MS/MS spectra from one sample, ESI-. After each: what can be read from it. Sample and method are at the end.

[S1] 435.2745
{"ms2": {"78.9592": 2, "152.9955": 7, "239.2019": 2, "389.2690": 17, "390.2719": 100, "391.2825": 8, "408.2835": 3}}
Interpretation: Tentative composition C25H39O6-. Some main peaks are unassigned, so the spectrum may be mixed. RT 313 s. Collision energy 30.

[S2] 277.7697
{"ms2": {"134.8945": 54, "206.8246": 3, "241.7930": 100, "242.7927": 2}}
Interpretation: Reads as inorganic or metal-containing ion. (p = 0.80). RT 313 s. Collision energy 30.

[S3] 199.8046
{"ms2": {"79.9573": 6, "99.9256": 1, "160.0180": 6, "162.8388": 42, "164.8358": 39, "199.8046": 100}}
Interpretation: Reads as inorganic or metal-containing ion. (p = 0.80). RT 314 s. Collision energy 30.

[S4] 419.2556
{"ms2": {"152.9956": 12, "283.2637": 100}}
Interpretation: [M-H]- of C21H41O6P; a weak lead is CPA(18:0/0:0), CCCCCCCCCCCCCCCCCC(=O)OCC1COP(=O)(O)O1 or something close to it. Class: Glycerophospholipids. (p = 0.59). RT 314 s. Collision energy 30.
Possible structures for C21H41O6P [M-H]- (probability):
CPA(18:0/0:0), CCCCCCCCCCCCCCCCCC(=O)OCC1COP(=O)(O)O1 59%
none of these 41%
Annotated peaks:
152.9956: C3H6O5P-
283.2637: C18H35O2-

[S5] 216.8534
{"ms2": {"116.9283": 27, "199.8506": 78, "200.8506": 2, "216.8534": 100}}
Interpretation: Reads as inorganic or metal-containing ion. (p = 0.80). RT 314 s. Collision energy 30.

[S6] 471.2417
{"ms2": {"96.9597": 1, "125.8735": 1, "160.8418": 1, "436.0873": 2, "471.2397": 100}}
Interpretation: Composition C24H39O7S-; not identified further. A better scan would help confirm this. RT 314 s. Collision energy 30.

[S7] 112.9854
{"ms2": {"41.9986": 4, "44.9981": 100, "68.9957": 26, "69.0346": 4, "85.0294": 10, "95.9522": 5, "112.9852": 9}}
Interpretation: Composition C2F3O2-; not identified further. Some main peaks are unassigned, so the spectrum may be mixed. RT 314 s. Collision energy 30.

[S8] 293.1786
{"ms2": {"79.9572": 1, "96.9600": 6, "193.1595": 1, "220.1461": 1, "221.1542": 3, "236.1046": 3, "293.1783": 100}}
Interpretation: [M-H]- of C14H30O4S; a weak lead is Myristyl sulfate, CCCCCCCCCCCCCCOS(=O)(=O)O or something close to it. Class: Organic sulfuric acids and derivatives. (p = 0.51). RT 315 s. Collision energy 30.
Possible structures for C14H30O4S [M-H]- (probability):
Myristyl sulfate, CCCCCCCCCCCCCCOS(=O)(=O)O 51%
sodium-tetradecyl-sulfate, CCCCC(CC)CCC(CC(C)C)OS(=O)(=O)O 11%
none of these 38%
Annotated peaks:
96.9600: HO4S-
193.1595: C13H21O-
221.1542: C14H21O2-
293.1783: precursor

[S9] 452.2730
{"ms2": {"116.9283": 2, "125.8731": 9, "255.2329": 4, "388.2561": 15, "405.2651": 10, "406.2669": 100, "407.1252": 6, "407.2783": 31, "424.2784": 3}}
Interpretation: Composition C25H39O7-; not identified further. The selected precursor is its M+1 isotope peak. RT 316 s. Collision energy 30.

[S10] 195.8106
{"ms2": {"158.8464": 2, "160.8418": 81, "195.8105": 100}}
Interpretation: Reads as inorganic or metal-containing ion. A better scan would help confirm this. (p = 0.71). RT 316 s. Collision energy 30.

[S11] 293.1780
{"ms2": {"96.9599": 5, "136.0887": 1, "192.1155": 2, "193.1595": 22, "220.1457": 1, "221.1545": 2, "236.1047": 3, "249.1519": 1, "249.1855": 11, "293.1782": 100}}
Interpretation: Ion C14H29O4S-, likely [M-H]- of C14H30O4S; structure open. Class: Organic sulfuric acids and derivatives. A better scan would help confirm this. (p = 0.91). RT 316 s. Collision energy 30.
Possible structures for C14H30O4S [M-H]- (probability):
Myristyl sulfate, CCCCCCCCCCCCCCOS(=O)(=O)O 30%
sodium-tetradecyl-sulfate, CCCCC(CC)CCC(CC(C)C)OS(=O)(=O)O 5%
none of these 65%
Annotated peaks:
96.9599: HO4S-
193.1595: C13H21O-
221.1545: C14H21O2-
293.1782: precursor

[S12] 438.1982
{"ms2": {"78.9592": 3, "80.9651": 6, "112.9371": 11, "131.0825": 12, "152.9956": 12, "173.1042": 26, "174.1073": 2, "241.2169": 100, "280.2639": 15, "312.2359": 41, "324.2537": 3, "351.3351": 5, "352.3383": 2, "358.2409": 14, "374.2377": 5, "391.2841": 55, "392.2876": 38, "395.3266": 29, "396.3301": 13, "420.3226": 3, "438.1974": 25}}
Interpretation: Unknown. The spectrum may be mixed. RT 317 s. Collision energy 30.

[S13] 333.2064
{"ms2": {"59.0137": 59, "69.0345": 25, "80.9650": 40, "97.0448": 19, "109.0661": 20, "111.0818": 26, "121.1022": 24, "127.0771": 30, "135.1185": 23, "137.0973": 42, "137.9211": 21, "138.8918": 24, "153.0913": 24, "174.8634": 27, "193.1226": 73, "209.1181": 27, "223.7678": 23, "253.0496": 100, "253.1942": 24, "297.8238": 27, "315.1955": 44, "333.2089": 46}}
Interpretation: Composition C20H29O4-; not identified further. (p = 0.94). RT 317 s. Collision energy 30.
Possible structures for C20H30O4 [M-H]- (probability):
8-J2-IsoP, CCCCCC1C(=O)C=CC1C=CC(O)CC=CCCCC(=O)O 11%
C=C1CCC2C(=C(C)C)C(=O)CC2(C)CC2OC2(C)CCC1OO 5%
none of these 84%
Annotated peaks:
59.0137: C2H3O2-
69.0345: C4H5O-
109.0661: C7H9O-
111.0818: C7H11O-
121.1022: C9H13-
127.0771: C7H11O2-
135.1185: C10H15-
137.0973: C9H13O-
153.0913: C9H13O2-
193.1226: C12H17O2-
209.1181: C12H17O3-
315.1955: C20H27O3-
333.2089: precursor

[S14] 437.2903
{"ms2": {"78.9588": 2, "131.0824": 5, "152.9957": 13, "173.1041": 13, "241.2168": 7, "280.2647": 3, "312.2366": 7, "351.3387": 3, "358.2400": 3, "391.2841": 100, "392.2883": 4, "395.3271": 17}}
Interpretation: Tentative composition C25H41O6-. Class: Steroids and steroid derivatives. (p = 0.87). RT 318 s. Collision energy 30.
Annotated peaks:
241.2168: C15H29O2-
391.2841: C24H39O4-

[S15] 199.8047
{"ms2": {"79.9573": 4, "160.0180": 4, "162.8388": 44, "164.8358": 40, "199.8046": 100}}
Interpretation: Reads as inorganic or metal-containing ion. (p = 0.80). RT 318 s. Collision energy 30.

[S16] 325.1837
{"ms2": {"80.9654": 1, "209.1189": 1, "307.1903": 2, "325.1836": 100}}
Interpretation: Tentative composition C18H29O3S-. A better scan would help confirm this. RT 318 s. Collision energy 30.

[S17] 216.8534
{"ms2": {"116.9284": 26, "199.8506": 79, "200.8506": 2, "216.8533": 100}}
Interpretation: Reads as inorganic or metal-containing ion. (p = 0.80). RT 318 s. Collision energy 30.

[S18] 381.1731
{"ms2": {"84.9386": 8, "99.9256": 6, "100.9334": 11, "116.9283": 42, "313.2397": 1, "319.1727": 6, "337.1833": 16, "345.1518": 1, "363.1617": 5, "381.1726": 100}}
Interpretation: Probably not a sample metabolite as such: chromium adduct ion, CrC18H33O5-. (p = 0.50). RT 319 s. Collision energy 30.

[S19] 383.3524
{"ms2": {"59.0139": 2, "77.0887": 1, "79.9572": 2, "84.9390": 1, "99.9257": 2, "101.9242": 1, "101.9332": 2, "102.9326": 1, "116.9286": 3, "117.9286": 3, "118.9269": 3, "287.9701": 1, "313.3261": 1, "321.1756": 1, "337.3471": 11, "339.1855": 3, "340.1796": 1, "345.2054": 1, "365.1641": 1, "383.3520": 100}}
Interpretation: Composition C24H47O3-; not identified further. RT 319 s. Collision energy 30.

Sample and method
Organism: Mus musculus
Instrument: Thermo Orbitrap Exploris 120
Preparation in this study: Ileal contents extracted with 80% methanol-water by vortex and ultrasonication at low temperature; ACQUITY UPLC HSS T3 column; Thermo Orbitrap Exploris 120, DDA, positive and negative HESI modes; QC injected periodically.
Treatment: saline control (gavage)
Extract: 80% methanol-water
Material: ileal contents
Dose: 0 mg/kg
Time: 8 weeks
Strain: C57BL/6J
Data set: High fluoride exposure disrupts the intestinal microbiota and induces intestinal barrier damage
